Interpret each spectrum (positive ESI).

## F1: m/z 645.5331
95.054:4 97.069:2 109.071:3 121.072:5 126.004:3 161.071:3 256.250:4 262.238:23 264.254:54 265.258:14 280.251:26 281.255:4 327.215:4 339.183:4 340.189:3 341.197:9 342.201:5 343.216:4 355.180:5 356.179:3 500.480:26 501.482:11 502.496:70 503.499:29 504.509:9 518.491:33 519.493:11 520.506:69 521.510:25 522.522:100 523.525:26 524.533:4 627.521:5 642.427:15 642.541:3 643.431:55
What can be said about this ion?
Ranked ion formulas (unconfirmed): C38H69N4O4+ 0.10. RT = 8.0 min

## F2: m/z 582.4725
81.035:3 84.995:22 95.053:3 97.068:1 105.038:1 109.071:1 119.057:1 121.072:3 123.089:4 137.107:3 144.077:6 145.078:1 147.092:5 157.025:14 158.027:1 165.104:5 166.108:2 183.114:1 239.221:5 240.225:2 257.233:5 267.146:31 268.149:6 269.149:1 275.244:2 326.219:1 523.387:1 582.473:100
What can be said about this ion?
Fragments with one fitting formula: 144.077 C5H10N3O2+, 137.107 C8H13N2+. RT = 8.1 min

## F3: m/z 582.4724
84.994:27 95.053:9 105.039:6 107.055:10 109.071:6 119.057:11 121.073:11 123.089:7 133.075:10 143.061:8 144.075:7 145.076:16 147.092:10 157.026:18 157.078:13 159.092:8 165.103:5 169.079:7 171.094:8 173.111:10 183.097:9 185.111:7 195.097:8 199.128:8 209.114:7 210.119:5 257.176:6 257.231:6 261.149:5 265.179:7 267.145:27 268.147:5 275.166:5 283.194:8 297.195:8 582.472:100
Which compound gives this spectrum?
Fragments with one fitting formula: 165.103 C9H13N2O+, 145.076 C9H9N2+. RT = 8.2 min

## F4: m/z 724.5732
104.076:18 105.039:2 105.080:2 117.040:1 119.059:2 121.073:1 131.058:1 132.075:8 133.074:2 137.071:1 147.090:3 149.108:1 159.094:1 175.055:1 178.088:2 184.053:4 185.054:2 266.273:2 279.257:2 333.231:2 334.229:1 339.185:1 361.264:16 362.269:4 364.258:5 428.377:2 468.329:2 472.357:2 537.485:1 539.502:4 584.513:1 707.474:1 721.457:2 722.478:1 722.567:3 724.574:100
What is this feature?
Fragments with one fitting formula: 149.108 C9H13N2+, 137.071 C7H9N2O+. RT = 8.2 min

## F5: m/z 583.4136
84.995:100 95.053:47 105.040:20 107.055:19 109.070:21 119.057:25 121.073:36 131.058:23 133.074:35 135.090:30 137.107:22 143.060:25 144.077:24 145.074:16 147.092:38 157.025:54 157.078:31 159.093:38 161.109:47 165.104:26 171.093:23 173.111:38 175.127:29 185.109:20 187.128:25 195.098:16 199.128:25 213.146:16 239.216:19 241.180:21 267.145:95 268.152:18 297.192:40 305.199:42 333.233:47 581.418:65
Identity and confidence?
Fragments with one fitting formula: 147.092 C9H11N2+, 144.077 C5H10N3O2+, 143.060 C9H7N2+, 137.107 C8H13N2+. RT = 8.2 min

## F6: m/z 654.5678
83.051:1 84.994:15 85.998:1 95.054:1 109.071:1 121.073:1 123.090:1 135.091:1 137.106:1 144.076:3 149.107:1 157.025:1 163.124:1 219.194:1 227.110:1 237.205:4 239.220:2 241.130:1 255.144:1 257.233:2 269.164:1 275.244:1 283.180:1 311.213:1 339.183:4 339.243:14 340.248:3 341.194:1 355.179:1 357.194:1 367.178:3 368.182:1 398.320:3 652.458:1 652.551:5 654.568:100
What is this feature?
Fragments with one fitting formula: 149.107 C9H13N2+, 144.076 C5H10N3O2+. RT = 8.2 min

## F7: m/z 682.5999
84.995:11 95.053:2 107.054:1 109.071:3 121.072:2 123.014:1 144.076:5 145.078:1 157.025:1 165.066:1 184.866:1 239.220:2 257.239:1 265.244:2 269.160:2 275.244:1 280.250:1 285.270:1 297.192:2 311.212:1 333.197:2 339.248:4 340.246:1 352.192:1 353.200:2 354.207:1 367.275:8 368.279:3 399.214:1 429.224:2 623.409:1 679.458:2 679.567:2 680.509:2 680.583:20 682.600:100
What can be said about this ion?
Fragments with one fitting formula: 165.066 C8H9N2O2+, 144.076 C5H10N3O2+. RT = 8.6 min

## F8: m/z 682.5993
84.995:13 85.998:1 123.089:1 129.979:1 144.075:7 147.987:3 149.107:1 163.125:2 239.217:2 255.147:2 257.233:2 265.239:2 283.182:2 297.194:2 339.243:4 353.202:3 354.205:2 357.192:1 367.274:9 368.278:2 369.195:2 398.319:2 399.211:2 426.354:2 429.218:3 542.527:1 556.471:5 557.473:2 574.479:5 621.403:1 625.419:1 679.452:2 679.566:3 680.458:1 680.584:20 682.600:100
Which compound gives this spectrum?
Tentative composition C41H80NO6+. RT = 8.6 min

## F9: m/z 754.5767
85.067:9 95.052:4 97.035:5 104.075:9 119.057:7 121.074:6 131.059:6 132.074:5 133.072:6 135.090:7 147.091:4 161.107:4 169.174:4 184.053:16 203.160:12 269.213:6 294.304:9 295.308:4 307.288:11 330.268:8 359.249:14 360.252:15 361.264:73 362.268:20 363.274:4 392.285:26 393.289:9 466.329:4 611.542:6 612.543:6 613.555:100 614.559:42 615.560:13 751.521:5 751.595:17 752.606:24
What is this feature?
Tentative composition C43H81NO7P+. RT = 8.8 min

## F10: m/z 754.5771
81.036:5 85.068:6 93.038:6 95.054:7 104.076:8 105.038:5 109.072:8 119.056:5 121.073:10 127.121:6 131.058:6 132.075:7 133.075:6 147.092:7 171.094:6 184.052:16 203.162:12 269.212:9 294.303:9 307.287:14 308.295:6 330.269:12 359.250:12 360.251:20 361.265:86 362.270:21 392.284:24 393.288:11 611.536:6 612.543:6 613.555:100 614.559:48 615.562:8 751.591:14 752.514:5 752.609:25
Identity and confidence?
Tentative composition C43H81NO7P+. RT = 8.8 min.
Assigned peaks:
- m/z 613.555 C41H73O3+ loss of C2H8NO4P
- m/z 308.295 C20H38NO+
- m/z 269.212 C16H29O3+

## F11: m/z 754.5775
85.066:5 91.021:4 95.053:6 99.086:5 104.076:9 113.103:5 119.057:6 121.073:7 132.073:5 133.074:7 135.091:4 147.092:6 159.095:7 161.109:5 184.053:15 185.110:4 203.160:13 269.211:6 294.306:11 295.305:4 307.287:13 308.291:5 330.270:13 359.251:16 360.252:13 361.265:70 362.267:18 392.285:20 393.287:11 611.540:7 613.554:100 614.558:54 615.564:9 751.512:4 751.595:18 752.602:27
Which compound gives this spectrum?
Tentative composition C43H81NO7P+. RT = 8.9 min.
Assigned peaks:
- m/z 613.554 C41H73O3+ loss of C2H8NO4P
- m/z 611.540 C41H71O3+ loss of C2H10NO4P
- m/z 393.287 C23H39NO4+•
- m/z 269.211 C16H29O3+

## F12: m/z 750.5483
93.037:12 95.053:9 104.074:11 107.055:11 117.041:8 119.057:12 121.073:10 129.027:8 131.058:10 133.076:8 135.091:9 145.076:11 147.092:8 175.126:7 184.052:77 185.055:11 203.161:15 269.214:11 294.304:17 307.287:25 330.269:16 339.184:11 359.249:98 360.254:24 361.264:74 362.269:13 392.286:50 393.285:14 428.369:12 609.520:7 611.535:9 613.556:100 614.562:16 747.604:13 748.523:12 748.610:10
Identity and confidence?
Fragments with one fitting formula: 147.092 C9H11N2+, 145.076 C9H9N2+, 135.091 C8H11N2+, 133.076 C8H9N2+. RT = 8.9 min

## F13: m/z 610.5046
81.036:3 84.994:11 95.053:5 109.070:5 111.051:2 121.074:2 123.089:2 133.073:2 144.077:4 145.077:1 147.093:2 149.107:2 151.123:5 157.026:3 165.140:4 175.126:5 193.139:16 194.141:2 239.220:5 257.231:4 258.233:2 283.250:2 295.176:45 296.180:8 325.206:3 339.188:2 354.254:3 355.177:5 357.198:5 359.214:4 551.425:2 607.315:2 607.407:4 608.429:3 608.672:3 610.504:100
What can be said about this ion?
Fragments with one fitting formula: 151.123 C9H15N2+, 144.077 C5H10N3O2+. RT = 9.0 min

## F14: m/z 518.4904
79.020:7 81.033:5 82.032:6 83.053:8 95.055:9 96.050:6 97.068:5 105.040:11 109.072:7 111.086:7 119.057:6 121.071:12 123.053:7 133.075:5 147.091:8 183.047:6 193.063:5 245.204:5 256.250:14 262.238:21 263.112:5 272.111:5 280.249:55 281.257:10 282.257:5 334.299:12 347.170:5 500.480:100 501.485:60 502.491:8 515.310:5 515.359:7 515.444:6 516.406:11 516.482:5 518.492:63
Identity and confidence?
Precursor loses H2O to 500.480. Fragments with one fitting formula: 81.033 C5H5O+. RT = 9.1 min

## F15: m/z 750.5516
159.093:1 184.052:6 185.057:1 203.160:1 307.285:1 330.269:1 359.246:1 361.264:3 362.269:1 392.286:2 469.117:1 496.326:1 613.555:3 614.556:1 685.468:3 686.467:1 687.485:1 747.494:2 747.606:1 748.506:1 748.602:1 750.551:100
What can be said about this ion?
Tentative composition C41H77NNaO9+. This ion alone may not settle the call. RT = 9.3 min

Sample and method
Organism or sample type: Lobophytum sp.
Instrument: maXis
Study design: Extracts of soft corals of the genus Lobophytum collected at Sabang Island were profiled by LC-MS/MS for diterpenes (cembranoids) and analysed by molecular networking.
Sample metadata: material: soft coral extract
Study: Soft Coral Lobophytum in Sabang Island 2020
